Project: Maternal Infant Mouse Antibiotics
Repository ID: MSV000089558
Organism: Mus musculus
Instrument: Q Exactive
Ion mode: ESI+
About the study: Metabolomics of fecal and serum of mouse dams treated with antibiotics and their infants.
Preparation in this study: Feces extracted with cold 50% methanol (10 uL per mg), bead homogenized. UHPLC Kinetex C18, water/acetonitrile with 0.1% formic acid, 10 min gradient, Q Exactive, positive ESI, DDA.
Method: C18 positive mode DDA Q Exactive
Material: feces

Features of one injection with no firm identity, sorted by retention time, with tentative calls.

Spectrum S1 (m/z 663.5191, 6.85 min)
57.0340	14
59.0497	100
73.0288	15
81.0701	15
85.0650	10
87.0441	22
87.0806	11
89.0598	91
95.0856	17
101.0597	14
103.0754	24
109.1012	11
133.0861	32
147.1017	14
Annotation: Ion formula probably C38H72NaO7+. This ion alone may not settle the call. (p = 0.56).
Peak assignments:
m/z 57.0340 C3H5O+
m/z 59.0497 C3H7O+
m/z 73.0288 C3H5O2+
m/z 81.0701 C6H9+
m/z 85.0650 C5H9O+
m/z 87.0441 C4H7O2+
m/z 87.0806 C5H11O+
m/z 95.0856 C7H11+
m/z 101.0597 C5H9O2+
m/z 103.0754 C5H11O2+
m/z 109.1012 C8H13+
m/z 147.1017 C7H15O3+

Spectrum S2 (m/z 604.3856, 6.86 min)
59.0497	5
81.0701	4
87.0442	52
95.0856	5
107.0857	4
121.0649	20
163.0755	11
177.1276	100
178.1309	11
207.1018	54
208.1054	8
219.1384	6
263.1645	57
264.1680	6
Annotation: [M+NH4]+ of C34H50O8, probably Cc1cc(CCC(=O)OCCOCCOCCOC(=O)CCc2cc(C)c(O)c(C(C)(C)C)c2)cc(C(C)(C)C)c1O. Likely class: Benzene and substituted derivatives. (p = 0.84).
Peak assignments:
m/z 59.0497 C3H7O+
m/z 81.0701 C6H9+
m/z 87.0442 C4H7O2+
m/z 95.0856 C7H11+
m/z 107.0857 C8H11+
m/z 121.0649 C8H9O+
m/z 163.0755 C10H11O2+
m/z 177.1276 C12H17O+ (piece *Cc1cc(C)c(O)c(C(C)(C)C)c1)
m/z 207.1018 C12H15O3+
m/z 219.1384 C14H19O2+ (piece *C(=O)CCc1cc(C)c(O)c(C(C)(C)C)c1)
m/z 263.1645 C16H23O3+ (piece *CCOC(=O)CCc1cc(C)c(O)c(C(C)(C)C)c1)
Candidates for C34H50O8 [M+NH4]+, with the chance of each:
Cc1cc(CCC(=O)OCCOCCOCCOC(=O)CCc2cc(C)c(O)c(C(C)(C)C)c2)cc(C(C)(C)C)c1O, p=0.84
something else, p=0.16

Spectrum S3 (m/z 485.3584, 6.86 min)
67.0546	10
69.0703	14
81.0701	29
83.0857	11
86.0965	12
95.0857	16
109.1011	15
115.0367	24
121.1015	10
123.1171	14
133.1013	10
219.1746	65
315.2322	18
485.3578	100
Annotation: Low-mass fragments fit 133.1013 C10H13+, 123.1171 C9H15+, 109.1011 C8H13+, 95.0857 C7H11+, 86.0965 C5H12N+, 83.0857 C6H11+, 81.0701 C6H9+, 69.0703 C5H9+, 67.0546 C5H7+.

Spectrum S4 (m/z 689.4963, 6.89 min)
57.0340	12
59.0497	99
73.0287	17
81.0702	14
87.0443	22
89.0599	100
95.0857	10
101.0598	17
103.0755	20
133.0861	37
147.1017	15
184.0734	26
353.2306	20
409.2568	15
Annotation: Ion formula probably C39H70NaO8+. (p = 0.50).
Peak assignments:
m/z 57.0340 C3H5O+
m/z 59.0497 C3H7O+
m/z 73.0287 C3H5O2+
m/z 81.0702 C6H9+
m/z 87.0443 C4H7O2+
m/z 95.0857 C7H11+
m/z 101.0598 C5H9O2+
m/z 103.0755 C5H11O2+
m/z 147.1017 C7H15O3+
m/z 184.0734 C9H12O4+•
m/z 353.2306 C18H34NaO5+
m/z 409.2568 C21H38NaO6+

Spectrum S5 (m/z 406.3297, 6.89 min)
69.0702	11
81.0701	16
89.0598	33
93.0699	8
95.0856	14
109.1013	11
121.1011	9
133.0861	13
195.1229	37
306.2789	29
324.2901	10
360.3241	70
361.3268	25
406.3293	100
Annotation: Precursor loses CH2O2 to 360.3241. Low-mass fragments fit 133.0861 C6H13O3+, 109.1013 C8H13+, 95.0856 C7H11+, 93.0699 C7H9+, 89.0598 C4H9O2+, 81.0701 C6H9+, 69.0702 C5H9+.

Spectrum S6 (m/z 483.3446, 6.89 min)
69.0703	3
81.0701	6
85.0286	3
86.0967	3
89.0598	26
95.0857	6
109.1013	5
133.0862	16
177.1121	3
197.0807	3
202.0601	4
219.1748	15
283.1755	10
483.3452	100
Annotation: Low-mass fragments fit 133.0862 C6H13O3+, 109.1013 C8H13+, 95.0857 C7H11+, 89.0598 C4H9O2+, 86.0967 C5H12N+, 85.0286 C4H5O2+, 81.0701 C6H9+, 69.0703 C5H9+.

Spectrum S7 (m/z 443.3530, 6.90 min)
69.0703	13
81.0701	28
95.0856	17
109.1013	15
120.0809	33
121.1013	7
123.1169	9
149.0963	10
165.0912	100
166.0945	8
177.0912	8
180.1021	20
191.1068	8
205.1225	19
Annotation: Low-mass fragments fit 165.0912 C10H13O2+, 149.0963 C10H13O+, 123.1169 C9H15+, 120.0809 C8H10N+, 109.1013 C8H13+, 95.0856 C7H11+, 81.0701 C6H9+, 69.0703 C5H9+.

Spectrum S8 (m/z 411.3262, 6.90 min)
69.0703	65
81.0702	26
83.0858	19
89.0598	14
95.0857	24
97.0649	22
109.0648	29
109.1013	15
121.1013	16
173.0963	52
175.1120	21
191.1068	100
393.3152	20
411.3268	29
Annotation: [M+H]+ of C28H42O2; a weak lead is CC(C)C(C)C=CC(C)C1CCC2C3=C(CCC21C)C1(C)CCC(O)CC1=CC3=O or something close to it. Likely class: Steroids and steroid derivatives. This scan alone may not settle the call. (p = 0.51).
Peak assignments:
m/z 69.0703 C5H9+
m/z 81.0702 C6H9+
m/z 83.0858 C6H11+
m/z 95.0857 C7H11+
m/z 97.0649 C6H9O+
m/z 109.0648 C7H9O+
m/z 109.1013 C8H13+
m/z 173.0963 C12H13O+
m/z 175.1120 C12H15O+
m/z 191.1068 C12H15O2+
m/z 393.3152 C28H41O+ loss of H2O
m/z 411.3268 C28H43O2+ (precursor)
Candidates, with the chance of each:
CC(C)C(C)C=CC(C)C1CCC2C3=C(CCC21C)C1(C)CCC(O)CC1=CC3=O as [M+H]+, p=0.39
Ergosterol peroxide, CC(C)C(C)C=CC(C)C1CCC2C1(C)CCC1C23C=CC2(CC(O)CCC12C)OO3 as [M+H-H2O]+, p=0.04
something else, p=0.57

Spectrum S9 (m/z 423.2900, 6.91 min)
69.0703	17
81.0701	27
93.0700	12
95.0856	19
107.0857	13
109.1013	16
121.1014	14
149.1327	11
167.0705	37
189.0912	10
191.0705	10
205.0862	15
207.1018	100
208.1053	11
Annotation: Ion formula probably C28H39O3+. (p = 0.54).
Peak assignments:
m/z 69.0703 C5H9+
m/z 81.0701 C6H9+
m/z 93.0700 C7H9+
m/z 95.0856 C7H11+
m/z 107.0857 C8H11+
m/z 109.1013 C8H13+
m/z 149.1327 C11H17+
m/z 167.0705 C9H11O3+
m/z 189.0912 C12H13O2+
m/z 191.0705 C11H11O3+
m/z 205.0862 C12H13O3+
m/z 207.1018 C12H15O3+

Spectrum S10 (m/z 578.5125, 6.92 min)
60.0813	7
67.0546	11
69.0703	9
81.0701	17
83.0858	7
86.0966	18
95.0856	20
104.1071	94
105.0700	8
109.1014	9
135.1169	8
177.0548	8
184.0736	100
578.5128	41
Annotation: Low-mass fragments fit 135.1169 C10H15+, 109.1014 C8H13+, 105.0700 C8H9+, 104.1071 C5H14NO+, 95.0856 C7H11+, 86.0966 C5H12N+, 83.0858 C6H11+, 81.0701 C6H9+, 69.0703 C5H9+, 67.0546 C5H7+, 60.0813 C3H10N+.

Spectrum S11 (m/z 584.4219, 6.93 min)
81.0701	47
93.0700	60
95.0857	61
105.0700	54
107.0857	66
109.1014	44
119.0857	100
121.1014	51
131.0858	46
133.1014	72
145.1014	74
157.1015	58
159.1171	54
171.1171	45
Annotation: Low-mass fragments fit 171.1171 C13H15+, 159.1171 C12H15+, 157.1015 C12H13+, 145.1014 C11H13+, 133.1014 C10H13+, 131.0858 C10H11+, 119.0857 C9H11+, 109.1014 C8H13+, 107.0857 C8H11+, 105.0700 C8H9+, 95.0857 C7H11+, 93.0700 C7H9+, 81.0701 C6H9+.

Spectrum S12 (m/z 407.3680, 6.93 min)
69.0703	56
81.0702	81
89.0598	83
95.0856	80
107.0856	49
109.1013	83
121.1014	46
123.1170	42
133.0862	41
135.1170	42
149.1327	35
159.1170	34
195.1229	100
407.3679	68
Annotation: Low-mass fragments fit 159.1170 C12H15+, 149.1327 C11H17+, 135.1170 C10H15+, 133.0862 C6H13O3+, 123.1170 C9H15+, 109.1013 C8H13+, 107.0856 C8H11+, 95.0856 C7H11+, 89.0598 C4H9O2+, 81.0702 C6H9+, 69.0703 C5H9+.

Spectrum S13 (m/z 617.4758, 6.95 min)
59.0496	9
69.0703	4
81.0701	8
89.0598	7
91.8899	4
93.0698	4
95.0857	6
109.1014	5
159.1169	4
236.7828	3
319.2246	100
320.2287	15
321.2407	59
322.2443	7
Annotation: C36H66NaO6+; most likely C36H66O6 as [M+Na]+. No structure assigned. (p = 0.74).
Peak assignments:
m/z 59.0496 C3H7O+
m/z 81.0701 C6H9+
m/z 95.0857 C7H11+
m/z 109.1014 C8H13+
m/z 319.2246 C18H32NaO3+
m/z 321.2407 C18H34NaO3+

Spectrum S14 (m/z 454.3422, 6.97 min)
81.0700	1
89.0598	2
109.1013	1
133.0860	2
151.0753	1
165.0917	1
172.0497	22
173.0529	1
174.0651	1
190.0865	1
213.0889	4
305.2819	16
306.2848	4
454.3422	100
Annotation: Low-mass fragments fit 133.0860 C6H13O3+, 109.1013 C8H13+, 89.0598 C4H9O2+.

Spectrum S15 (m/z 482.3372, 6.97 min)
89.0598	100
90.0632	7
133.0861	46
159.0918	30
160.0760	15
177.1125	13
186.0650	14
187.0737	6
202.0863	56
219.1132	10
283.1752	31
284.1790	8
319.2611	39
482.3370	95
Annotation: Low-mass fragments fit 159.0918 C10H11N2+, 133.0861 C6H13O3+, 89.0598 C4H9O2+.

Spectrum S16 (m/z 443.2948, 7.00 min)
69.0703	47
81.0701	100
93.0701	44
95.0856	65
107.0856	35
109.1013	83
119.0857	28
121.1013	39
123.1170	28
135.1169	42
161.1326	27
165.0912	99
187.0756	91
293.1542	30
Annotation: Ion formula probably C31H39O2+. Likely class: Prenol lipids. (p = 0.87).
Peak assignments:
m/z 69.0703 C5H9+
m/z 81.0701 C6H9+
m/z 93.0701 C7H9+
m/z 95.0856 C7H11+
m/z 107.0856 C8H11+
m/z 109.1013 C8H13+
m/z 119.0857 C9H11+
m/z 123.1170 C9H15+
m/z 135.1169 C10H15+
m/z 161.1326 C12H17+
m/z 165.0912 C10H13O2+
m/z 187.0756 C12H11O2+
m/z 293.1542 C20H21O2+
Candidates, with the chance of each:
CC(=CCCC(C)=CCC1=C(C)C(=O)c2ccccc2C1=O)CCC=C(C)CCC1OC1(C)C as [M+H-H2O]+, p=0.08
omega-hydroxymenaquinone-4, CC(=CCCC(C)=CCCC(C)=CCCC(C)=CCC1=C(C)C(=O)c2ccccc2C1=O)CO as [M+H-H2O]+, p=0.08
CC(C)=CCCC(C)=CCCC(C)=CC=CC(C)=CCC1=C(C)C(=O)c2ccccc2C1=O as [M+H]+ (in silico), p=0.06
something else, p=0.78

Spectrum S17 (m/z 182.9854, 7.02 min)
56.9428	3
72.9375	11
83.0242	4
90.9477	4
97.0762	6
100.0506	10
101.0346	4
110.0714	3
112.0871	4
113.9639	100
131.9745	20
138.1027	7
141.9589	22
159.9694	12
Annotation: Likely inorganic or metal-containing ion. (p = 0.80)

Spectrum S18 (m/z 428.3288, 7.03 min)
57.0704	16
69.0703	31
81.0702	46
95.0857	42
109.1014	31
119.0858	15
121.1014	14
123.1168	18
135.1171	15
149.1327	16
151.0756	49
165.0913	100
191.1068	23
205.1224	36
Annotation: Ranked ion formulas (unconfirmed): C24H47NO3P+ (score 0.20, explains 100%). Low-mass fragments fit 165.0913 C10H13O2+, 151.0756 C9H11O2+, 149.1327 C11H17+, 135.1171 C10H15+, 123.1168 C9H15+, 119.0858 C9H11+, 109.1014 C8H13+, 95.0857 C7H11+, 81.0702 C6H9+, 69.0703 C5H9+, 57.0704 C4H9+.

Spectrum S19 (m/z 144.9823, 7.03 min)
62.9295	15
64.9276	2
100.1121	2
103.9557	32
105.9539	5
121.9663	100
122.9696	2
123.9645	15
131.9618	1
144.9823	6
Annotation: Likely inorganic or metal-containing ion. (p = 0.80)

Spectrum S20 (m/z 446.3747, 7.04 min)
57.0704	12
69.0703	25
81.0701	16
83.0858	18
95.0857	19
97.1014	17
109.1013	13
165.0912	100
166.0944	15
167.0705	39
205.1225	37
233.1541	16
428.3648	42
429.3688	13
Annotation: Precursor loses H2O to 428.3648. Low-mass fragments fit 167.0705 C9H11O3+, 165.0912 C10H13O2+, 109.1013 C8H13+, 97.1014 C7H13+, 95.0857 C7H11+, 83.0858 C6H11+, 81.0701 C6H9+, 69.0703 C5H9+, 57.0704 C4H9+.

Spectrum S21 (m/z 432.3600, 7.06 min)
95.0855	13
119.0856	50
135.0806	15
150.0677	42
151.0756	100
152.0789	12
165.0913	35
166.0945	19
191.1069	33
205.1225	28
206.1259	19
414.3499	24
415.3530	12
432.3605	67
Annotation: Ranked ion formulas (unconfirmed): C24H51NO3P+ (score 0.15, explains 79%). Precursor loses H2O to 414.3499. Low-mass fragments fit 165.0913 C10H13O2+, 151.0756 C9H11O2+, 135.0806 C9H11O+, 119.0856 C9H11+, 95.0855 C7H11+.

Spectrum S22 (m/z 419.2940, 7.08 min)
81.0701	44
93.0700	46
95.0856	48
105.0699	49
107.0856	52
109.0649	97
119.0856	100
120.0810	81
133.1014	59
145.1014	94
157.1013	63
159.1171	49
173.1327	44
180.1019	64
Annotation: Ranked ion formulas (unconfirmed): C21H43N2O4S+ (score 0.40, explains 100%); C29H39O2+ (score 0.18, explains 88%). Low-mass fragments fit 173.1327 C13H17+, 159.1171 C12H15+, 157.1013 C12H13+, 145.1014 C11H13+, 133.1014 C10H13+, 120.0810 C8H10N+, 119.0856 C9H11+, 109.0649 C7H9O+, 107.0856 C8H11+, 105.0699 C8H9+, 95.0856 C7H11+, 93.0700 C7H9+, 81.0701 C6H9+.

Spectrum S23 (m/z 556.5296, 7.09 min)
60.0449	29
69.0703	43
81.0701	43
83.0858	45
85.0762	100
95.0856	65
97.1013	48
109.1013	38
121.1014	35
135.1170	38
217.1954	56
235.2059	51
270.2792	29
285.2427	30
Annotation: C34H70NO4+; most likely C34H69NO4 as [M+H]+. No structure assigned. (p = 0.73).
Peak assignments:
m/z 60.0449 C2H6NO+
m/z 69.0703 C5H9+
m/z 81.0701 C6H9+
m/z 83.0858 C6H11+
m/z 95.0856 C7H11+
m/z 97.1013 C7H13+
m/z 109.1013 C8H13+
m/z 135.1170 C10H15+
m/z 217.1954 C16H25+
m/z 235.2059 C16H27O+
m/z 270.2792 C17H36NO+
m/z 285.2427 C17H33O3+

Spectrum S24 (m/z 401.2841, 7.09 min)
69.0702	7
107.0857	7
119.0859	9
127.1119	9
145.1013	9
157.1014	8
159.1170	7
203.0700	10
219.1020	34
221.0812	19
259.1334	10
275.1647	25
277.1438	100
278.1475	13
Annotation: Low-mass fragments fit 159.1170 C12H15+, 157.1014 C12H13+, 145.1013 C11H13+, 127.1119 C8H15O+, 119.0859 C9H11+, 107.0857 C8H11+, 69.0702 C5H9+.

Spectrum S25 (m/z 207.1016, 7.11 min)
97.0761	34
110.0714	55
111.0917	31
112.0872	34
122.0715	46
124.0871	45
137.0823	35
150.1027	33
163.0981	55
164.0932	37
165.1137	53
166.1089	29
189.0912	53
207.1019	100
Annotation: Precursor loses H2O to 189.0912. Low-mass fragments fit 150.1027 C8H12N3+, 112.0872 C5H10N3+, 111.0917 C6H11N2+, 97.0761 C5H9N2+.

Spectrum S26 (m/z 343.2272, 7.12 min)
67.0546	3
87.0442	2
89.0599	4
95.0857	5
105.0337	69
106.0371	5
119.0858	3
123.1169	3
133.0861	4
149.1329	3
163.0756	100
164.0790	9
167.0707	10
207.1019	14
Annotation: C22H31O3+; most likely C22H30O3 as [M+H]+. No structure assigned. (p = 0.70).
Peak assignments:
m/z 95.0857 C7H11+
m/z 105.0337 C7H5O+
m/z 163.0756 C10H11O2+
m/z 167.0707 C9H11O3+
m/z 207.1019 C12H15O3+

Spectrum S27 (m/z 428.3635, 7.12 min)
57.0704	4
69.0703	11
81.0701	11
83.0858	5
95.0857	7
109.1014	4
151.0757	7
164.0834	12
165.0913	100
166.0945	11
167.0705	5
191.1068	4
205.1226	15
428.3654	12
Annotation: Low-mass fragments fit 165.0913 C10H13O2+, 151.0757 C9H11O2+, 95.0857 C7H11+, 83.0858 C6H11+, 81.0701 C6H9+, 69.0703 C5H9+.

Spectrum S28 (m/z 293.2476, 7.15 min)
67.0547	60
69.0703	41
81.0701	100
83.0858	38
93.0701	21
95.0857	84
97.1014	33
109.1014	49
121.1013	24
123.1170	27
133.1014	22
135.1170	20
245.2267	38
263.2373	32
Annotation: Tentatively the lipid FA 18:3 methyl ester (C19H32O2, [M+H]+). (p = 0.81).
Peak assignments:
m/z 67.0547 C5H7+
m/z 69.0703 C5H9+
m/z 81.0701 C6H9+
m/z 83.0858 C6H11+
m/z 93.0701 C7H9+
m/z 95.0857 C7H11+
m/z 97.1014 C7H13+
m/z 109.1014 C8H13+
m/z 123.1170 C9H15+
m/z 133.1014 C10H13+
m/z 135.1170 C10H15+
m/z 245.2267 C18H29+ loss of CH4O2
m/z 263.2373 C18H31O+ loss of CH2O

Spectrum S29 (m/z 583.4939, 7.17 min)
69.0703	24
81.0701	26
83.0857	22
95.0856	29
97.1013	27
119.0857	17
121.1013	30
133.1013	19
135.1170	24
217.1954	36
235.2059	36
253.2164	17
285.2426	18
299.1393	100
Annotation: Low-mass fragments fit 135.1170 C10H15+, 133.1013 C10H13+, 119.0857 C9H11+, 97.1013 C7H13+, 95.0856 C7H11+, 83.0857 C6H11+, 81.0701 C6H9+, 69.0703 C5H9+.
